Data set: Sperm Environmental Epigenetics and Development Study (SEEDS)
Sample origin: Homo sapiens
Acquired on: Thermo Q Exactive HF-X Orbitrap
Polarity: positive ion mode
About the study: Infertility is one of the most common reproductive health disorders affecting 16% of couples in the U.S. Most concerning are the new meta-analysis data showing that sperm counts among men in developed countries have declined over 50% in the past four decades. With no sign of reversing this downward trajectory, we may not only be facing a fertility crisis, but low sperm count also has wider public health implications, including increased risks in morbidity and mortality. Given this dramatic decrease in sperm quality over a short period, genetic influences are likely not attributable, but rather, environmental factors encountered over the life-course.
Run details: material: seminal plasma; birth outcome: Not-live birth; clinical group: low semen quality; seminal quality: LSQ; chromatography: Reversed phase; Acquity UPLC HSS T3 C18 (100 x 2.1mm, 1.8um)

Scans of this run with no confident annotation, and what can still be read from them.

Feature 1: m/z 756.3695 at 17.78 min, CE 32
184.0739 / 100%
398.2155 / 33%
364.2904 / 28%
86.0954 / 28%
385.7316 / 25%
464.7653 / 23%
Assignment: Tentative formulas, best first: C30H64NO16P2+ (58% of fragment height). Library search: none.

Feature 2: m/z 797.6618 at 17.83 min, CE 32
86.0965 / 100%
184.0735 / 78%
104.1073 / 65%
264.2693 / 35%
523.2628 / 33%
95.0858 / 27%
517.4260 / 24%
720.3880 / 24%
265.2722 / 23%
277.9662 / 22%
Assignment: Small ions: 104.1073 C5H14NO+, 95.0858 C7H11+, 86.0965 C5H12N+. No confident formula. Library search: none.

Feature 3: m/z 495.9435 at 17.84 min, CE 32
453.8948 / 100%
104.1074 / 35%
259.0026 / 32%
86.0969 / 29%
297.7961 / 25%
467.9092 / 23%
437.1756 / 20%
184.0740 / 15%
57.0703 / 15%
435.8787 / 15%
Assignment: Reads as inorganic or metal-containing ion. This scan alone may not settle the call. Estimated probability 0.78.

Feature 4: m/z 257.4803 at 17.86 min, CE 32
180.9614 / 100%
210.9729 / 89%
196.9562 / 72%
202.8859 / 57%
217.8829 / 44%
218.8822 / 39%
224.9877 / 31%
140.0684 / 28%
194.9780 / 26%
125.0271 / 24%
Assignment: Reads as inorganic or metal-containing ion. Estimated probability 0.80. The spectrum may be mixed.

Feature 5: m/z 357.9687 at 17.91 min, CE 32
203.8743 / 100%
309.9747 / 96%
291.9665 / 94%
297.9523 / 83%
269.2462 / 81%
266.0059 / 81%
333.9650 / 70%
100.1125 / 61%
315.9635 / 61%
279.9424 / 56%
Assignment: Reads as inorganic or metal-containing ion. Estimated probability 0.65. The spectrum may be mixed.

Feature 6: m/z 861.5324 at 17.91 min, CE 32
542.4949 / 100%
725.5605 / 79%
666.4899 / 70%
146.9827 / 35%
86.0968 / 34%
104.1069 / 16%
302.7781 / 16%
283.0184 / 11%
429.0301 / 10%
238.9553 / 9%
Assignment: Small ions: 104.1069 C5H14NO+, 86.0968 C5H12N+. No confident formula. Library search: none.

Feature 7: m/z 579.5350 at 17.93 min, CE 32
579.5355 / 100% [C37H71O4+ (precursor)]
57.0702 / 38% [C4H9+]
71.0857 / 32% [C5H11+]
95.0857 / 31% [C7H11+]
85.1014 / 24% [C6H13+]
81.0701 / 19% [C6H9+]
109.1015 / 19% [C8H13+]
83.0857 / 15% [C6H11+]
97.1011 / 13% [C7H13+]
67.0544 / 10% [C5H7+]
Assignment: C37H71O4+; most likely C37H72O5 as [M+H-H2O]+. No structure assigned. Likely class: Glycerolipids. Estimated probability 0.86.

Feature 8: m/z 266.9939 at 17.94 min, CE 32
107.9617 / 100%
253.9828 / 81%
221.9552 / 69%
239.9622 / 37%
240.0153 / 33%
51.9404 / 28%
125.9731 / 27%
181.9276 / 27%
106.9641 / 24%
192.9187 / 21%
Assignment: Reads as inorganic or metal-containing ion. Estimated probability 0.80.
